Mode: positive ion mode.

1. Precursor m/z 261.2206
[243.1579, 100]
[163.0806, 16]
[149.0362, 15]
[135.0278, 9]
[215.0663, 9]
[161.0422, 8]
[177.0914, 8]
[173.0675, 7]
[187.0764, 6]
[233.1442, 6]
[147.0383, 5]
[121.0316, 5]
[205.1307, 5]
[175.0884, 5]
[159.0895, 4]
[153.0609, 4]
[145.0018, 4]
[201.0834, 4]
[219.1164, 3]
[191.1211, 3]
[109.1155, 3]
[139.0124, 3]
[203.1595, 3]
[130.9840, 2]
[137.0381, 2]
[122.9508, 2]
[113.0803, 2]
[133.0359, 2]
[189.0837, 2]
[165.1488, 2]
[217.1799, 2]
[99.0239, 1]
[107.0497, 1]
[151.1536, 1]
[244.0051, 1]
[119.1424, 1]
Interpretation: Composition C18H29O+; not identified further. A better scan would help confirm this. Much of the strong signal is not assigned to this ion. tR 10.4 min.

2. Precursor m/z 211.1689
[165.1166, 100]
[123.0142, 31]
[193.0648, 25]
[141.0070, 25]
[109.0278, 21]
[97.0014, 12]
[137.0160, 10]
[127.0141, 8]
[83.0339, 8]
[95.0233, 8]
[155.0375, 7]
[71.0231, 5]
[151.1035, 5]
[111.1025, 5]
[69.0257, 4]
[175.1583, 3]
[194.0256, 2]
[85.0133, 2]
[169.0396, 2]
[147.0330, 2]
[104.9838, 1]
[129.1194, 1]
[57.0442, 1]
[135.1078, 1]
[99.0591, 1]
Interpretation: Ion formula probably C13H23O2+. A better scan would help confirm this. Much of the strong signal is not assigned to this ion. tR 10.5 min.

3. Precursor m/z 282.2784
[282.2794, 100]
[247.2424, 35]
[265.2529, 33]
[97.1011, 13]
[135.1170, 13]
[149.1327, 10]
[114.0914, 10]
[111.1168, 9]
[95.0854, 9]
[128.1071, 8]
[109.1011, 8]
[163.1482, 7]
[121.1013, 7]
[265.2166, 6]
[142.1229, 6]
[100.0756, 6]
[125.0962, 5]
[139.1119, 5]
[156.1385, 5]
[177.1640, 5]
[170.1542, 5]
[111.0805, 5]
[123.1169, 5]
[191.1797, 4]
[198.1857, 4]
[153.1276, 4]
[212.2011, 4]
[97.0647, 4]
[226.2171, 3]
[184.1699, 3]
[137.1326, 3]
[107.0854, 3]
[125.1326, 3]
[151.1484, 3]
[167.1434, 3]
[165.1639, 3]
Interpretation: Tentatively the lipid FA 18:1 amide (C18H35NO, [M+H]+). Confidence 0.61. tR 10.4 min.
Peak assignments: 95.0854 = C7H11+; 97.0647 = C6H9O+; 97.1011 = C7H13+; 100.0756 = C5H10NO+; 107.0854 = C8H11+; 109.1011 = C8H13+; 111.0805 = C7H11O+; 111.1168 = C8H15+; 114.0914 = C6H12NO+; 121.1013 = C9H13+; 123.1169 = C9H15+; 125.0962 = C8H13O+; 125.1326 = C9H17+; 128.1071 = C7H14NO+; 135.1170 = C10H15+; 137.1326 = C10H17+; 139.1119 = C9H15O+; 142.1229 = C8H16NO+; 149.1327 = C11H17+; 151.1484 = C11H19+; 153.1276 = C10H17O+; 156.1385 = C9H18NO+; 165.1639 = C12H21+; 167.1434 = C11H19O+; 170.1542 = C10H20NO+; 184.1699 = C11H22NO+ (loss of C7H14); 198.1857 = C12H24NO+ (loss of C6H12); 212.2011 = C13H26NO+ (loss of C5H10); 226.2171 = C14H28NO+ (loss of C4H8); 247.2424 = C18H31+ (loss of H2O + NH3); 265.2529 = C18H33O+ (loss of NH3); 282.2794 = C18H36NO+ precursor

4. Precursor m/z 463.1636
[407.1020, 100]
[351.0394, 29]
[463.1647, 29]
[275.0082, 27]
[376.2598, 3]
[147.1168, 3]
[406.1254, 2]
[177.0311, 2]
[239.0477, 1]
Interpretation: Neutral losses: C4H8 to 407.1020. Formula candidates: C20H33O8P2+ 0.30; C25H29NaO5P+ 0.08. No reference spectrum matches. tR 10.1 min.

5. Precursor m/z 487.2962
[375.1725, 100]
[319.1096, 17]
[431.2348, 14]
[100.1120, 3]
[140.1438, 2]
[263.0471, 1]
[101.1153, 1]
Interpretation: [M+H]+ of C29H43O4P; best candidate, uncertain: CC(C)(C)c1cc2c(c(C(C)(C)C)c1)OP(=O)(O)Oc1c(cc(C(C)(C)C)cc1C(C)(C)C)C2. Confidence 0.52. tR 10.2 min.
Peak assignments: 319.1096 = C17H20O4P+; 375.1725 = C21H28O4P+; 431.2348 = C25H36O4P+ (loss of C4H8)
Chance of each structure for C29H43O4P [M+H]+: CC(C)(C)c1cc2c(c(C(C)(C)C)c1)OP(=O)(O)Oc1c(cc(C(C)(C)C)cc1C(C)(C)C)C2: 0.52; not listed: 0.48

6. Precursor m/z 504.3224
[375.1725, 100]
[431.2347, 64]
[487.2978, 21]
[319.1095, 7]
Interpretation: Ion formula probably C29H47NO4P+. Confidence 0.59. tR 10.3 min.
Peak assignments: 319.1095 = C17H20O4P+; 375.1725 = C21H28O4P+; 431.2347 = C25H36O4P+ (loss of C4H11N); 487.2978 = C29H44O4P+ (loss of NH3)
Chance of each structure for C29H43O4P [M+NH4]+: CC(C)(C)c1cc2c(c(C(C)(C)C)c1)OP(=O)(O)Oc1c(cc(C(C)(C)C)cc1C(C)(C)C)C2: 0.47; not listed: 0.53

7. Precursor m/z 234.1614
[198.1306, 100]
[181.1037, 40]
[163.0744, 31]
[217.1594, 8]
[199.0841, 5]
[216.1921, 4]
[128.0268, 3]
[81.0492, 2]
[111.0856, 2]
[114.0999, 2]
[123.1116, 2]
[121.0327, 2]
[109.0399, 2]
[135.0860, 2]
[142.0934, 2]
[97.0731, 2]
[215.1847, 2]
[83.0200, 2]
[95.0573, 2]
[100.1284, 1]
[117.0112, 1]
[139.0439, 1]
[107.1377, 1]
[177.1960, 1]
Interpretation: Ion formula probably C12H25ClNO+. A better scan would help confirm this. Much of the strong signal is not assigned to this ion. tR 10.4 min.

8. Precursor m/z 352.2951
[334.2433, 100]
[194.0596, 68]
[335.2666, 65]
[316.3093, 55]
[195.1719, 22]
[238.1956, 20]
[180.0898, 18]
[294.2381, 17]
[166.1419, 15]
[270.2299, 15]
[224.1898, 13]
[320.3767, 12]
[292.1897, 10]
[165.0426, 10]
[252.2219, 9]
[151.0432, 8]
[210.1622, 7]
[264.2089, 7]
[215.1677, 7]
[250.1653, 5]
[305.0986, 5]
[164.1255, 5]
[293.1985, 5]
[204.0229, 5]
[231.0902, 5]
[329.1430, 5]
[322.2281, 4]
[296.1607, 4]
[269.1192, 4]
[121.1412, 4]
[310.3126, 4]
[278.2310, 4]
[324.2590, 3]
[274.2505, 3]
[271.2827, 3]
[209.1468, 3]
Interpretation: Ion formula probably C20H38N3O2+. A better scan would help confirm this. Much of the strong signal is not assigned to this ion. tR 10.0 min.

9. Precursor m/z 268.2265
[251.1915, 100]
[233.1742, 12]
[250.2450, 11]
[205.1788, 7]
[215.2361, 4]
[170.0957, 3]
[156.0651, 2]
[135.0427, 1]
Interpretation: Composition C16H30NO2+; not identified further. A better scan would help confirm this. Much of the strong signal is not assigned to this ion. tR 10.1 min.

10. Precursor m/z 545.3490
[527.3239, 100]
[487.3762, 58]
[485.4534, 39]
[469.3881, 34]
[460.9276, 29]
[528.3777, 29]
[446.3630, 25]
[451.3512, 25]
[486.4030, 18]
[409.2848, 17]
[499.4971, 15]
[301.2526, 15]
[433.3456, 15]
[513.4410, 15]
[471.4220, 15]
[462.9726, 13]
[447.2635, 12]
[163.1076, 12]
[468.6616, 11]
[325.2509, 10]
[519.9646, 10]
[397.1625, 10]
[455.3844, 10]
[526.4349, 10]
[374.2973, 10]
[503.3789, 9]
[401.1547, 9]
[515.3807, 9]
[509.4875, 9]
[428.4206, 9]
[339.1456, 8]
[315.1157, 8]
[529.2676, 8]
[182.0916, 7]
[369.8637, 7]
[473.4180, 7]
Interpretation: Ion formula probably C31H50N2O4P+. Another ion of the same compound would help confirm this. Much of the strong signal is not assigned to this ion. tR 10.4 min.

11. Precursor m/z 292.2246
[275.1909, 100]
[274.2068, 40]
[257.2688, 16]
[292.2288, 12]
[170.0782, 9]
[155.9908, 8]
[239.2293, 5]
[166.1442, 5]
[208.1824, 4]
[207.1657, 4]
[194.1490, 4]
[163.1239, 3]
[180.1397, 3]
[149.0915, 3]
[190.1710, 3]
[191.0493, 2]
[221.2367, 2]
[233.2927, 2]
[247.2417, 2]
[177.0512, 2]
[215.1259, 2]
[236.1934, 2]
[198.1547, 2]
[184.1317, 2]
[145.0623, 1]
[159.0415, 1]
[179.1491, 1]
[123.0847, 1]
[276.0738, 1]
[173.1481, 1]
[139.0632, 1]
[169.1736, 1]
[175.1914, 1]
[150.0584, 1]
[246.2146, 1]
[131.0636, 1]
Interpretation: Ion formula probably C16H31NNaO2+. Another ion of the same compound would help confirm this. Much of the strong signal is not assigned to this ion. tR 10.5 min.

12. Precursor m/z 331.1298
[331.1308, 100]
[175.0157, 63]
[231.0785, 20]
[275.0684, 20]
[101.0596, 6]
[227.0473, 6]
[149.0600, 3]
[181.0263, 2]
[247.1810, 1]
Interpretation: Ion formula probably C15H24O6P+. Confidence 0.50. tR 10.2 min.
Peak assignments: 101.0596 = C5H9O2+; 149.0600 = C9H9O2+; 175.0157 = C6H8O4P+; 227.0473 = C10H12O4P+; 231.0785 = C10H16O4P+; 275.0684 = C11H16O6P+ (loss of C4H8); 331.1308 = C15H24O6P+ precursor
Chance of each structure for C15H23O6P [M+H]+: CCCCOP(=O)(OCC1(CO)COC1)Oc1ccccc1 (in silico): 0.15; not listed: 0.85

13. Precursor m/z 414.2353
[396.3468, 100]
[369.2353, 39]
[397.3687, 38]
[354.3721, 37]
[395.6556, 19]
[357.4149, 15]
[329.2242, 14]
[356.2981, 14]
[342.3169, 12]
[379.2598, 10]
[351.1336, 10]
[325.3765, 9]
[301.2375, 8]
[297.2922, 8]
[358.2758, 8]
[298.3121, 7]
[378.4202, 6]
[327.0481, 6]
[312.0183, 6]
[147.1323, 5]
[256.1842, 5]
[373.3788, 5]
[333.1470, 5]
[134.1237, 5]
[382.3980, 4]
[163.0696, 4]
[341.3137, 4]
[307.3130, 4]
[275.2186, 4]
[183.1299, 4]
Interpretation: Ion formula probably C21H33N3NaO4+. Another ion of the same compound would help confirm this. tR 10.3 min.

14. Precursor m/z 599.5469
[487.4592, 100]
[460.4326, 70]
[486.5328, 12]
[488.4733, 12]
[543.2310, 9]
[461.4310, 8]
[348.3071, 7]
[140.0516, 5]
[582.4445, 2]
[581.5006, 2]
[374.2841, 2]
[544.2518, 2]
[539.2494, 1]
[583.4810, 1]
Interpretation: Ion formula probably C35H67N8+. A better scan would help confirm this. tR 10.6 min.

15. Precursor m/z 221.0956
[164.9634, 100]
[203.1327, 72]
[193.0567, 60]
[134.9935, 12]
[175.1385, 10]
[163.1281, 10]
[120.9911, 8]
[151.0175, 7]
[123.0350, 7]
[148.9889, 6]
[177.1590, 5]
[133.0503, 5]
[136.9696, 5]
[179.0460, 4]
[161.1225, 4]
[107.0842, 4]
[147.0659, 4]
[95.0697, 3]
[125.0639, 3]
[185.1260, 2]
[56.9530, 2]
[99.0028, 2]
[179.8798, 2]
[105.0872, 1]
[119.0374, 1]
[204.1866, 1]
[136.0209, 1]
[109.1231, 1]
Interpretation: Composition C16H13O+; not identified further. A better scan would help confirm this. Much of the strong signal is not assigned to this ion. tR 10.3 min.

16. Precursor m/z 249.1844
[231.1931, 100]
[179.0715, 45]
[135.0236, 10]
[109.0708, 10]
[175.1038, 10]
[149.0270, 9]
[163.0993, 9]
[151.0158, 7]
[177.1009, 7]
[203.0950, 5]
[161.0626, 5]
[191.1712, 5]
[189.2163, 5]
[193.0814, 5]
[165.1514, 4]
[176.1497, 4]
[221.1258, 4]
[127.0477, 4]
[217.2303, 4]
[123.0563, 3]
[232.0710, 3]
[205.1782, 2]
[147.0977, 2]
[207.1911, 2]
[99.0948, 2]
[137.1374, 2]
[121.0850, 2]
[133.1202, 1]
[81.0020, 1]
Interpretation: Composition C16H25O2+; not identified further. A better scan would help confirm this. Much of the strong signal is not assigned to this ion. tR 10.1 min.

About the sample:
Source: Homo sapiens
MS platform: LTQ Orbitrap Velos
Time: 12 hours
Method: lipidomics, positive mode
Material: Calu-3 2B4 cells
Treatment: MERS-CoV delta35 mutant infection
Dataset: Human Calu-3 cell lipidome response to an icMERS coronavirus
